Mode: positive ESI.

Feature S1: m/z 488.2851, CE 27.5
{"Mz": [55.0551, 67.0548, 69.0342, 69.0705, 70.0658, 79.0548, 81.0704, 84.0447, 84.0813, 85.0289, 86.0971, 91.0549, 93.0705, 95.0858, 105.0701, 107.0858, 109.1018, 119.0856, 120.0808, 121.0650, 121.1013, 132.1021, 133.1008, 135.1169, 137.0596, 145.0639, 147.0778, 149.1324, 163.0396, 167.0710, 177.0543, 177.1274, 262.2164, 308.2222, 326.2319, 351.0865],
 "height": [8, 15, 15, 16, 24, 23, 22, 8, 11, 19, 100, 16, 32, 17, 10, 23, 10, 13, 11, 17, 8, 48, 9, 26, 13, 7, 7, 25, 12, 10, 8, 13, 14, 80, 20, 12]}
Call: Ion C24H42NO9+, likely [M+H]+ of C24H41NO9; structure open. Class: Carboxylic acids and derivatives.
Annotated peaks: m/z 308.2222 C18H30NO3+; m/z 262.2164 C17H28NO+; m/z 177.1274 C12H17O+; m/z 177.0543 C10H9O3+; m/z 167.0710 C9H11O3+; m/z 163.0396 C9H7O3+; m/z 149.1324 C11H17+; m/z 137.0596 C8H9O2+; m/z 135.1169 C10H15+; m/z 133.1008 C10H13+; m/z 132.1021 C6H14NO2+; m/z 121.1013 C9H13+; m/z 121.0650 C8H9O+; m/z 120.0808 C8H10N+; m/z 119.0856 C9H11+; m/z 109.1018 C8H13+; m/z 107.0858 C8H11+; m/z 105.0701 C8H9+; m/z 95.0858 C7H11+; m/z 93.0705 C7H9+; m/z 91.0549 C7H7+; m/z 86.0971 C5H12N+; m/z 85.0289 C4H5O2+; m/z 84.0813 C5H10N+; m/z 84.0447 C4H6NO+; m/z 81.0704 C6H9+; m/z 79.0548 C6H7+; m/z 70.0658 C4H8N+; m/z 69.0705 C5H9+; m/z 69.0342 C4H5O+; m/z 67.0548 C5H7+; m/z 55.0551 C4H7+

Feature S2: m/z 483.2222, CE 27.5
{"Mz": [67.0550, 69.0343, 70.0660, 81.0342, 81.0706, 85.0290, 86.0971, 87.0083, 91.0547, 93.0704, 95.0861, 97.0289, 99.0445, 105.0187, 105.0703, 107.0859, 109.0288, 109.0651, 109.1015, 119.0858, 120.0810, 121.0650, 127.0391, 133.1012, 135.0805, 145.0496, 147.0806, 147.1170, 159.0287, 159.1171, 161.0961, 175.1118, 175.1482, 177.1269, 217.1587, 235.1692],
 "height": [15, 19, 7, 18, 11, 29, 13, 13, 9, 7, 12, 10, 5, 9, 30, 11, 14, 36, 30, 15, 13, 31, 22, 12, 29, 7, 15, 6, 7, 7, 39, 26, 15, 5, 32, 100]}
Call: Fragments with one fitting formula: 159.1171 C12H15+, 147.1170 C11H15+, 145.0496 C6H9O4+, 135.0805 C9H11O+, 133.1012 C10H13+, 127.0391 C6H7O3+, 121.0650 C8H9O+, 120.0810 C8H10N+, 119.0858 C9H11+, 109.1015 C8H13+, 109.0651 C7H9O+, 109.0288 C6H5O2+, 107.0859 C8H11+, 105.0703 C8H9+, 105.0187 C3H5O4+, 99.0445 C5H7O2+, 97.0289 C5H5O2+, 95.0861 C7H11+, 93.0704 C7H9+, 91.0547 C7H7+, 87.0083 C3H3O3+, 85.0290 C4H5O2+. No formula scored well. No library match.

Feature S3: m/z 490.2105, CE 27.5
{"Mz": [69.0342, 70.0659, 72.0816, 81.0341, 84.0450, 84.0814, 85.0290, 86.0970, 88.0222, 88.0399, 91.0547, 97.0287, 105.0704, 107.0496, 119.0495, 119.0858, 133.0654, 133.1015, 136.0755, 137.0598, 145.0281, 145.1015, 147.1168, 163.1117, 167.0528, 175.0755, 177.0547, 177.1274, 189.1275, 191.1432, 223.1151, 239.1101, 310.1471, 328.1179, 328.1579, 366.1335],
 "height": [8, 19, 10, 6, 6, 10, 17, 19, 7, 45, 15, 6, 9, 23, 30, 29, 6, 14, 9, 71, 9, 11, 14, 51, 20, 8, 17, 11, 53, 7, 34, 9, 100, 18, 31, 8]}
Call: Mass differences fit C6H10O5 to 328.1579, C6H12O6 to 310.1471. Fragments with one fitting formula: 163.1117 C11H15O+, 147.1168 C11H15+, 145.1015 C11H13+, 136.0755 C8H10NO+, 133.1015 C10H13+, 119.0858 C9H11+, 107.0496 C7H7O+, 105.0704 C8H9+, 97.0287 C5H5O2+, 91.0547 C7H7+, 88.0399 C3H6NO2+, 86.0970 C5H12N+, 84.0814 C5H10N+. Ranked ion formulas (unconfirmed): C22H36NO9S+ 0.46. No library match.

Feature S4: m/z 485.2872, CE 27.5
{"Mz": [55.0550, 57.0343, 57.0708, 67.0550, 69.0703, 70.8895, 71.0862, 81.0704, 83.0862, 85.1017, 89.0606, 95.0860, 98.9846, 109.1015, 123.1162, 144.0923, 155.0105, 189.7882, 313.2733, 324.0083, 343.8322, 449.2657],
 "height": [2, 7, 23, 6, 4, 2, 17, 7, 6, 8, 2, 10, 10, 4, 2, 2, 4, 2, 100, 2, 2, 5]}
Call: A weak lead: LPG 16:0, C22H45O9P, [M+H]+.
Annotated peaks: m/z 449.2657 C22H42O7P+ (loss of 2 H2O); m/z 313.2733 C19H37O3+; m/z 155.0105 C3H8O5P+; m/z 98.9846 H4O4P+; m/z 95.0860 C7H11+; m/z 85.1017 C6H13+; m/z 83.0862 C6H11+; m/z 81.0704 C6H9+; m/z 71.0862 C5H11+; m/z 69.0703 C5H9+; m/z 67.0550 C5H7+; m/z 57.0708 C4H9+; m/z 57.0343 C3H5O+

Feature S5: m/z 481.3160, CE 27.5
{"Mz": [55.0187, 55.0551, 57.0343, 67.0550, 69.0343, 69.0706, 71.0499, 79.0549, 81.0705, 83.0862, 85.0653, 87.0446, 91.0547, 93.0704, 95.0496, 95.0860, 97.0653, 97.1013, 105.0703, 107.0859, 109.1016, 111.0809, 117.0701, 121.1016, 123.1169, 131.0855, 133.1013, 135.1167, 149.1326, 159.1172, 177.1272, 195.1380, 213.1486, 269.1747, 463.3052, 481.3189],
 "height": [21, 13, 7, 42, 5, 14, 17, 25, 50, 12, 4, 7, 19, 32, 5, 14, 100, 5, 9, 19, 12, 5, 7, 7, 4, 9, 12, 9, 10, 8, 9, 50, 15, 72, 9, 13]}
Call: Fragments with one fitting formula: 159.1172 C12H15+, 149.1326 C11H17+, 135.1167 C10H15+, 133.1013 C10H13+, 131.0855 C10H11+, 121.1016 C9H13+, 117.0701 C9H9+, 111.0809 C7H11O+, 109.1016 C8H13+, 107.0859 C8H11+, 105.0703 C8H9+, 97.0653 C6H9O+, 95.0860 C7H11+, 93.0704 C7H9+, 91.0547 C7H7+, 87.0446 C4H7O2+. No formula scored well. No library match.

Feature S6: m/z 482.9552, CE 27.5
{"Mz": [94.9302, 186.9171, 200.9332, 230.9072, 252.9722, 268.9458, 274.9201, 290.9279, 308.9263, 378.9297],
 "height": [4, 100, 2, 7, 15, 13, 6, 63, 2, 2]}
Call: Reads as inorganic or metal-containing ion.

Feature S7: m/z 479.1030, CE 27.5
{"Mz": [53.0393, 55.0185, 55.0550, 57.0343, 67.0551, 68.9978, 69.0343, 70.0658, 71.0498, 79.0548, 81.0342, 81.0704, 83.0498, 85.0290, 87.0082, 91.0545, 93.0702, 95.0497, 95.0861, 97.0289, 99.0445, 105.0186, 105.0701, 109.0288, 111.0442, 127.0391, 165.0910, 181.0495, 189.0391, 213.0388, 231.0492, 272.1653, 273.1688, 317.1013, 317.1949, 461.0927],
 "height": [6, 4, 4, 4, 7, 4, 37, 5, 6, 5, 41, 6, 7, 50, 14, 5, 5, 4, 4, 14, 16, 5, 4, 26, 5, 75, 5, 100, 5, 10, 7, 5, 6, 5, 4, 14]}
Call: Tentative composition C18H23O15+.
Annotated peaks: m/z 461.0927 C18H21O14+ (loss of H2O); m/z 213.0388 C9H9O6+; m/z 189.0391 C7H9O6+; m/z 181.0495 C9H9O4+; m/z 165.0910 C10H13O2+; m/z 127.0391 C6H7O3+; m/z 111.0442 C6H7O2+; m/z 109.0288 C6H5O2+; m/z 105.0186 C3H5O4+; m/z 99.0445 C5H7O2+; m/z 97.0289 C5H5O2+; m/z 95.0861 C7H11+; m/z 95.0497 C6H7O+; m/z 93.0702 C7H9+; m/z 91.0545 C7H7+; m/z 87.0082 C3H3O3+; m/z 85.0290 C4H5O2+; m/z 83.0498 C5H7O+; m/z 81.0704 C6H9+; m/z 81.0342 C5H5O+; m/z 79.0548 C6H7+; m/z 71.0498 C4H7O+; m/z 69.0343 C4H5O+; m/z 68.9978 C3HO2+; m/z 67.0551 C5H7+; m/z 55.0550 C4H7+; m/z 53.0393 C4H5+

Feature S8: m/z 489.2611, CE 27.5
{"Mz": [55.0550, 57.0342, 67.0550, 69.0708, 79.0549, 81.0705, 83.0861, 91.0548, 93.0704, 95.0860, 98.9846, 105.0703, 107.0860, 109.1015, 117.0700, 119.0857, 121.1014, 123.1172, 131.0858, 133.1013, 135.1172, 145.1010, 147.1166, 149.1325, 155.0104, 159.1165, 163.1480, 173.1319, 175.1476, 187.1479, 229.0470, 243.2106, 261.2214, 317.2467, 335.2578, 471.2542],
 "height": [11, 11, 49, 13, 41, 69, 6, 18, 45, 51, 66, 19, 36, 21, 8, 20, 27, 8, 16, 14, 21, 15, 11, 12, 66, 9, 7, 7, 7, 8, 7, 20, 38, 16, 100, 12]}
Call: Tentative composition C24H42O8P+.
Annotated peaks: m/z 335.2578 C21H35O3+; m/z 261.2214 C18H29O+; m/z 243.2106 C18H27+; m/z 229.0470 C6H14O7P+; m/z 187.1479 C14H19+; m/z 175.1476 C13H19+; m/z 173.1319 C13H17+; m/z 163.1480 C12H19+; m/z 159.1165 C12H15+; m/z 155.0104 C3H8O5P+; m/z 149.1325 C11H17+; m/z 147.1166 C11H15+; m/z 145.1010 C11H13+; m/z 135.1172 C10H15+; m/z 133.1013 C10H13+; m/z 131.0858 C10H11+; m/z 123.1172 C9H15+; m/z 121.1014 C9H13+; m/z 119.0857 C9H11+; m/z 117.0700 C9H9+; m/z 109.1015 C8H13+; m/z 107.0860 C8H11+; m/z 105.0703 C8H9+; m/z 98.9846 H4O4P+; m/z 95.0860 C7H11+; m/z 93.0704 C7H9+; m/z 91.0548 C7H7+; m/z 83.0861 C6H11+; m/z 81.0705 C6H9+; m/z 79.0549 C6H7+; m/z 69.0708 C5H9+; m/z 67.0550 C5H7+; m/z 57.0342 C3H5O+; m/z 55.0550 C4H7+

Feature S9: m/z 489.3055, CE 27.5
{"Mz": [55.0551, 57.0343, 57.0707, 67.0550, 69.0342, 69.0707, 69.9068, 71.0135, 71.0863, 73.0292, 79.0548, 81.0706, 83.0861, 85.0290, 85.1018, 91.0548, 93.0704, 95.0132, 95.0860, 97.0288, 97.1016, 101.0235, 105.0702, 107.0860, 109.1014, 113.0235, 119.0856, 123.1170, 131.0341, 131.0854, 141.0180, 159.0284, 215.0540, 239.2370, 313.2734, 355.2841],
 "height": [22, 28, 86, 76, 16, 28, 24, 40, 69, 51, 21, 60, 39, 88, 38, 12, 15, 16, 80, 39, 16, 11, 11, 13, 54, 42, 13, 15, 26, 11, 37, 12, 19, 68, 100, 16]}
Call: Tentative composition C25H45O9+.
Annotated peaks: m/z 355.2841 C21H39O4+; m/z 313.2734 C19H37O3+; m/z 239.2370 C16H31O+; m/z 159.0284 C6H7O5+; m/z 141.0180 C6H5O4+; m/z 131.0854 C10H11+; m/z 131.0341 C5H7O4+; m/z 123.1170 C9H15+; m/z 119.0856 C9H11+; m/z 113.0235 C5H5O3+; m/z 109.1014 C8H13+; m/z 107.0860 C8H11+; m/z 105.0702 C8H9+; m/z 101.0235 C4H5O3+; m/z 97.1016 C7H13+; m/z 97.0288 C5H5O2+; m/z 95.0860 C7H11+; m/z 95.0132 C5H3O2+; m/z 93.0704 C7H9+; m/z 91.0548 C7H7+; m/z 85.1018 C6H13+; m/z 85.0290 C4H5O2+; m/z 83.0861 C6H11+; m/z 81.0706 C6H9+; m/z 79.0548 C6H7+; m/z 73.0292 C3H5O2+; m/z 71.0863 C5H11+; m/z 71.0135 C3H3O2+; m/z 69.0707 C5H9+; m/z 69.0342 C4H5O+; m/z 67.0550 C5H7+; m/z 57.0707 C4H9+; m/z 57.0343 C3H5O+; m/z 55.0551 C4H7+

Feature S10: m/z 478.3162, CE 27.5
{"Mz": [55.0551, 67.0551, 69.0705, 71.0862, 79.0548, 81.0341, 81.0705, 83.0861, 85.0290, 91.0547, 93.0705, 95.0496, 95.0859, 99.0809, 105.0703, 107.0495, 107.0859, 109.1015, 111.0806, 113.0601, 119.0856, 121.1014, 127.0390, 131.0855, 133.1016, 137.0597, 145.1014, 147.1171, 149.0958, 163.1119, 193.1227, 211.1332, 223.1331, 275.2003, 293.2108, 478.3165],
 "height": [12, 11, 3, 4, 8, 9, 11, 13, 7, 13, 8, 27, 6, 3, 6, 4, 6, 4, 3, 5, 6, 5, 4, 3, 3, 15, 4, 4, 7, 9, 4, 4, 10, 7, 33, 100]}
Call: Tentative composition C27H44NO6+.
Annotated peaks: m/z 478.3165 C27H44NO6+ (precursor); m/z 293.2108 C18H29O3+; m/z 275.2003 C18H27O2+; m/z 223.1331 C13H19O3+; m/z 211.1332 C12H19O3+; m/z 193.1227 C12H17O2+; m/z 163.1119 C11H15O+; m/z 149.0958 C10H13O+; m/z 147.1171 C11H15+; m/z 145.1014 C11H13+; m/z 137.0597 C8H9O2+; m/z 133.1016 C10H13+; m/z 131.0855 C10H11+; m/z 127.0390 C6H7O3+; m/z 121.1014 C9H13+; m/z 119.0856 C9H11+; m/z 113.0601 C6H9O2+; m/z 111.0806 C7H11O+; m/z 109.1015 C8H13+; m/z 107.0859 C8H11+; m/z 107.0495 C7H7O+; m/z 105.0703 C8H9+; m/z 99.0809 C6H11O+; m/z 95.0859 C7H11+; m/z 95.0496 C6H7O+; m/z 93.0705 C7H9+; m/z 91.0547 C7H7+; m/z 85.0290 C4H5O2+; m/z 83.0861 C6H11+; m/z 81.0705 C6H9+; m/z 81.0341 C5H5O+; m/z 79.0548 C6H7+; m/z 71.0862 C5H11+; m/z 69.0705 C5H9+; m/z 67.0551 C5H7+; m/z 55.0551 C4H7+

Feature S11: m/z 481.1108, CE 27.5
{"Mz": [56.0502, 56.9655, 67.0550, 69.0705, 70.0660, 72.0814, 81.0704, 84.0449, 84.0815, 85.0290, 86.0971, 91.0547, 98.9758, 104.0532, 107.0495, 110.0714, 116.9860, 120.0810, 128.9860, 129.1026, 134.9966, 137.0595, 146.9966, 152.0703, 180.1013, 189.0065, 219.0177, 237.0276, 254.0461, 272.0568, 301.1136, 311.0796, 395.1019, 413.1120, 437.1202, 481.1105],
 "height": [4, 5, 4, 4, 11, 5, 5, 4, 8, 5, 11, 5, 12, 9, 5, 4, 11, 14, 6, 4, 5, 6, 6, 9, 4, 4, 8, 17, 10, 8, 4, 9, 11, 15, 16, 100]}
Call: Fragments with one fitting formula: 152.0703 C8H10NO2+, 129.1026 C6H13N2O+, 120.0810 C8H10N+, 110.0714 C5H8N3+, 107.0495 C7H7O+, 91.0547 C7H7+, 85.0290 C4H5O2+, 84.0449 C4H6NO+, 81.0704 C6H9+. No formula scored well. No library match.

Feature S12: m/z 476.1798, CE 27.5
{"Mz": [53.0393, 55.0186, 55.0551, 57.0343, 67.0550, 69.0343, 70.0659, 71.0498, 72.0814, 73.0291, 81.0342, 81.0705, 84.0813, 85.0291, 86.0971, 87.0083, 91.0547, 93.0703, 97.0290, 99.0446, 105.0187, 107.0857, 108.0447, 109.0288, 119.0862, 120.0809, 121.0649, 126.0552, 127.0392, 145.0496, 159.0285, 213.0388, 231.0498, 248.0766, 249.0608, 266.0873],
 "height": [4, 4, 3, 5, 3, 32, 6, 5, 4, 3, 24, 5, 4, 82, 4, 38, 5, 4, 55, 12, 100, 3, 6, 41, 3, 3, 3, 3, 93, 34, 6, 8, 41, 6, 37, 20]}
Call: Fragments with one fitting formula: 145.0496 C6H9O4+, 127.0392 C6H7O3+, 109.0288 C6H5O2+, 108.0447 C6H6NO+, 105.0187 C3H5O4+, 99.0446 C5H7O2+, 97.0290 C5H5O2+. No formula scored well. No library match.

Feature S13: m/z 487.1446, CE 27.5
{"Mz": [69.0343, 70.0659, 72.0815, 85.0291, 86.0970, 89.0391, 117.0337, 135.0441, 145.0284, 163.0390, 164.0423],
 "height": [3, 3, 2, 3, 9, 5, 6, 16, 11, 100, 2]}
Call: [M+H-H2O]+ of C21H28O14; a weak lead is 6-Caffeoylsucrose, O=C(C=Cc1ccc(O)c(O)c1)OCC1OC(OC2(CO)OC(CO)C(O)C2O)C(O)C(O)C1O or something close to it.
Annotated peaks: m/z 163.0390 C9H7O3+; m/z 145.0284 C9H5O2+; m/z 135.0441 C8H7O2+; m/z 117.0337 C8H5O+; m/z 89.0391 C7H5+

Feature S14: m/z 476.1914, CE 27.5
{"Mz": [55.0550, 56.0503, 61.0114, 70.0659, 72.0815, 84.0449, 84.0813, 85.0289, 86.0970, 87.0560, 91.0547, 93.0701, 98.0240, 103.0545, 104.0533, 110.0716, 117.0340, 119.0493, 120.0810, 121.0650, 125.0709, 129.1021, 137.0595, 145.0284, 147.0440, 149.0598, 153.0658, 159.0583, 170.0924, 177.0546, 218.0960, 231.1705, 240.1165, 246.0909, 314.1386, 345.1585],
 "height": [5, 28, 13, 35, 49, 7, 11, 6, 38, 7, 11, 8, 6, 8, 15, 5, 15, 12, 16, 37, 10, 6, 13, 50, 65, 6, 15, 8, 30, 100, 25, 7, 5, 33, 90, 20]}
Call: Tentative composition C24H30NO9+.
Annotated peaks: m/z 345.1585 C19H23NO5+•; m/z 314.1386 C18H20NO4+; m/z 246.0909 C17H12NO+; m/z 218.0960 C16H12N+; m/z 177.0546 C10H9O3+; m/z 149.0598 C9H9O2+; m/z 147.0440 C9H7O2+; m/z 145.0284 C9H5O2+; m/z 137.0595 C8H9O2+; m/z 121.0650 C8H9O+; m/z 119.0493 C8H7O+; m/z 117.0340 C8H5O+; m/z 103.0545 C8H7+; m/z 93.0701 C7H9+; m/z 91.0547 C7H7+; m/z 85.0289 C4H5O2+; m/z 55.0550 C4H7+

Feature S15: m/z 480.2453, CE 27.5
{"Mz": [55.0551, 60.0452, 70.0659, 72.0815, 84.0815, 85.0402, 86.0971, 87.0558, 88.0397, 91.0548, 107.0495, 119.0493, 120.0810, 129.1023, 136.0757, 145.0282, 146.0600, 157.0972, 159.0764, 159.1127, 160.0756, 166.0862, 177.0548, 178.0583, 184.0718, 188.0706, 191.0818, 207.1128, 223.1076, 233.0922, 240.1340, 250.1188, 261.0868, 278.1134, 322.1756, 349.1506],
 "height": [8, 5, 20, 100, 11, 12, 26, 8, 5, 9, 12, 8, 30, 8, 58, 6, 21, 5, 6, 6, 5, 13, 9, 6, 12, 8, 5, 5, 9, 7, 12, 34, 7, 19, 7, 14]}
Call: Tentative composition C22H34N5O7+.
Annotated peaks: m/z 349.1506 C16H21N4O5+; m/z 322.1756 C16H24N3O4+; m/z 278.1134 C13H16N3O4+; m/z 261.0868 C13H13N2O4+; m/z 250.1188 C12H16N3O3+; m/z 240.1340 C11H18N3O3+; m/z 233.0922 C12H13N2O3+; m/z 223.1076 C11H15N2O3+; m/z 207.1128 C11H15N2O2+; m/z 191.0818 C10H11N2O2+; m/z 188.0706 C11H10NO2+; m/z 184.0718 C7H10N3O3+; m/z 177.0548 C10H9O3+; m/z 166.0862 C9H12NO2+; m/z 160.0756 C10H10NO+; m/z 159.1127 C7H15N2O2+; m/z 159.0764 C6H11N2O3+; m/z 157.0972 C7H13N2O2+; m/z 146.0600 C9H8NO+; m/z 145.0282 C9H5O2+; m/z 136.0757 C8H10NO+; m/z 129.1023 C6H13N2O+; m/z 120.0810 C8H10N+; m/z 119.0493 C8H7O+; m/z 107.0495 C7H7O+; m/z 91.0548 C7H7+; m/z 88.0397 C3H6NO2+; m/z 87.0558 C3H7N2O+; m/z 86.0971 C5H12N+; m/z 85.0402 C3H5N2O+; m/z 84.0815 C5H10N+; m/z 72.0815 C4H10N+; m/z 70.0659 C4H8N+; m/z 60.0452 C2H6NO+; m/z 55.0551 C4H7+

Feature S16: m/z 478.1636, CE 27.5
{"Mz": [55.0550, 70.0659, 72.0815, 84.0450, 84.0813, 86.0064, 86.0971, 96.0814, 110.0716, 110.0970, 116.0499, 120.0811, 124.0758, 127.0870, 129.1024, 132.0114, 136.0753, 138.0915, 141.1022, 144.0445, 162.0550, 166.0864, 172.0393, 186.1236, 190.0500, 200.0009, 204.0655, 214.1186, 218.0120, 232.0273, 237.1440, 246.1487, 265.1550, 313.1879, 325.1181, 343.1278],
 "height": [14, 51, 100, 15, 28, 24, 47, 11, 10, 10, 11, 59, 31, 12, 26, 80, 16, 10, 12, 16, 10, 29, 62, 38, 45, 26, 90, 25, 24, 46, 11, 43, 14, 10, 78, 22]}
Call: Fragments with one fitting formula: 141.1022 C7H13N2O+, 138.0915 C8H12NO+, 129.1024 C6H13N2O+, 127.0870 C6H11N2O+, 124.0758 C7H10NO+, 120.0811 C8H10N+, 116.0499 C8H6N+, 110.0970 C7H12N+, 110.0716 C5H8N3+, 96.0814 C6H10N+, 84.0813 C5H10N+, 84.0450 C4H6NO+. No formula scored well. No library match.

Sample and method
Study organism: Portulaca oleracea
Acquired on: Q Exactive
Data set: Reference metabolome of Portulaca oleracea, several tissues, redundant spectra removed
